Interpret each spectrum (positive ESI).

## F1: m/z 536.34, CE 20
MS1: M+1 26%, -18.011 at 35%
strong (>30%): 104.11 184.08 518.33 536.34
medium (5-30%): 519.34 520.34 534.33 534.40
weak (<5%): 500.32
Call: Ion formula probably C26H51NO8P+. A better scan would help confirm this. tR 349 s.

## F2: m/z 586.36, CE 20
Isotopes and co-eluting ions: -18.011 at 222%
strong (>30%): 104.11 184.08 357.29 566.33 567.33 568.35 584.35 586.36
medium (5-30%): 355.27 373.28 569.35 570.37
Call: Ion formula probably C30H52NO10+. A better scan would help confirm this. tR 351 s.

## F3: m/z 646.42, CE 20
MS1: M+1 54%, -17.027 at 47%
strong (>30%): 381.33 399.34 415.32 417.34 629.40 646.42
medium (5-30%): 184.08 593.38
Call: Composition C33H60NO11+; not identified further. Likely class: Steroids and steroid derivatives. A better scan would help confirm this. tR 352 s.

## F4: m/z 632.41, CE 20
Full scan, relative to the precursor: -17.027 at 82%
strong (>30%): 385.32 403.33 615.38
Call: Ion formula probably C32H58NO11+. This ion alone may not settle the call. tR 359 s.

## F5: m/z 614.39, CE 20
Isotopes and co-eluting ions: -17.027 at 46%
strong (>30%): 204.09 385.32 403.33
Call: Ion formula probably C32H56NO10+. This ion alone may not settle the call. tR 364 s.

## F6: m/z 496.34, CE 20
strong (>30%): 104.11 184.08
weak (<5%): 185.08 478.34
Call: Composition C24H51NO7P+; not identified further. A better scan would help confirm this. tR 366 s.

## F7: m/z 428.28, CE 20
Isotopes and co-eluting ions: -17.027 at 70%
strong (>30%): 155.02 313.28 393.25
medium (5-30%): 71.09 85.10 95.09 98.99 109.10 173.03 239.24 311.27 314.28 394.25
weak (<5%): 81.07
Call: Ion formula probably C19H43NO7P+. This ion alone may not settle the call. tR 369 s.

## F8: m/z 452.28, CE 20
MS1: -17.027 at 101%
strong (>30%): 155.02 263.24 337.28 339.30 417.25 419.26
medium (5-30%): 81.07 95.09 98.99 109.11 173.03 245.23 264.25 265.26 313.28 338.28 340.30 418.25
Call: Ion formula probably C21H43NO7P+. This ion alone may not settle the call. tR 370 s.

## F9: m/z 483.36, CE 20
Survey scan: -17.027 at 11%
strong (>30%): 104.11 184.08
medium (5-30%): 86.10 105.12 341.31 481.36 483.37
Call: Composition C24H53NO6P+; not identified further. The selected precursor is its M+1 isotope peak. tR 370 s.

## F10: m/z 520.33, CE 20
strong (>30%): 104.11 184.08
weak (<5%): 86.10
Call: Ion formula probably C26H49NO7P+. The selected precursor is its M+2 isotope peak. tR 374 s.

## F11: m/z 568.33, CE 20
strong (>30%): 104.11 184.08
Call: Composition C28H52NNaO7P+; not identified further. This ion alone may not settle the call. tR 382 s.

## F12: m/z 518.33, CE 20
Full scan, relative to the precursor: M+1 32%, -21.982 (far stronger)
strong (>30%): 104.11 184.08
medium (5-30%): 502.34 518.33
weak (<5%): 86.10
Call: Ion formula probably C23H52NO9S+. The call may need more than this one scan. tR 384 s.

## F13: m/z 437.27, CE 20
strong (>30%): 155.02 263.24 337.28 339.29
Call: Ion formula probably C21H42O7P+. A better scan would help confirm this. tR 389 s.

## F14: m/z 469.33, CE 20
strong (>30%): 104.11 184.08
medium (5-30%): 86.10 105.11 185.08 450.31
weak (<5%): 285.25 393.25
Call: Ion formula probably C23H51NO4PS+. The selected precursor is its M+1 isotope peak. tR 389 s.

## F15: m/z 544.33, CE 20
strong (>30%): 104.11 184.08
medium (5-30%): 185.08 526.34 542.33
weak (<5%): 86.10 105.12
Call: Composition C26H52NNaO7P+; not identified further. This ion alone may not settle the call. tR 390 s.

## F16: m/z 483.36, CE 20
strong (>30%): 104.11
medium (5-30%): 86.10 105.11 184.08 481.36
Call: Ion formula probably C24H53NO6P+. The selected precursor is its M+1 isotope peak. tR 392 s.

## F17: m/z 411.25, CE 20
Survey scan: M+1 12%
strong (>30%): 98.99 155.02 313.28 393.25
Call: Composition C19H40O7P+; not identified further. A better scan would help confirm this. tR 393 s.

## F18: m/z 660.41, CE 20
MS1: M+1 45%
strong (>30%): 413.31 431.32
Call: Ion formula probably C32H58N3O11+. This ion alone may not settle the call. tR 398 s.

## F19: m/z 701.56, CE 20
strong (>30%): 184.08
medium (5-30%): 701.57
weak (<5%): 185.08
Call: Ion formula probably C39H78N2O6P+. A better scan would help confirm this. tR 399 s.

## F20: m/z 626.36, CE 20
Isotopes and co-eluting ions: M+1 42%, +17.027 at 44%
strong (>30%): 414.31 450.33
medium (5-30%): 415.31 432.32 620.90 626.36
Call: Ion formula probably C32H52NO11+. A better scan would help confirm this. tR 408 s.

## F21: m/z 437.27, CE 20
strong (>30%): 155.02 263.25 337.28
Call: Ion formula probably C21H42O7P+. A better scan would help confirm this. tR 411 s.

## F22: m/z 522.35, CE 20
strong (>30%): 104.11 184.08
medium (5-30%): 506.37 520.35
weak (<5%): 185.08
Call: Ion formula probably C26H51NO7P+. The selected precursor is its M+2 isotope peak. tR 413 s.

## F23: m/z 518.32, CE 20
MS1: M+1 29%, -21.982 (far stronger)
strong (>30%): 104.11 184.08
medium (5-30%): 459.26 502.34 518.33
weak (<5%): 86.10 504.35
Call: Composition C24H50NNaO7P+; not identified further. This ion alone may not settle the call. tR 413 s.

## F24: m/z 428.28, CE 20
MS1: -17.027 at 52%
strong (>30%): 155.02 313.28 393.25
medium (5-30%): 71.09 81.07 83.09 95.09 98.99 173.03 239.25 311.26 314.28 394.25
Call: Ion formula probably C19H43NO7P+. This ion alone may not settle the call. tR 413 s.

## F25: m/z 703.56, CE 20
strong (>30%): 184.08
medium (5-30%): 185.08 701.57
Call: Ion formula probably C39H78N2O6P+. The selected precursor is its M+2 isotope peak. tR 423 s.

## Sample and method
Source: Homo sapiens
Acquired on: Bruker Impact II QqTOF
Preparation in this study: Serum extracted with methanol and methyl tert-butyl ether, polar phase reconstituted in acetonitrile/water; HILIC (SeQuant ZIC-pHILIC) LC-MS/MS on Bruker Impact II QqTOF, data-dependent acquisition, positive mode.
Clinical group: compensated NAFLD-related cirrhosis
Material: serum
Method: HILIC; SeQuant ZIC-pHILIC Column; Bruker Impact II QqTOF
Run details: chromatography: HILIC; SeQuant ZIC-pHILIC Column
Project: Cirrhosis-related metabolomics study
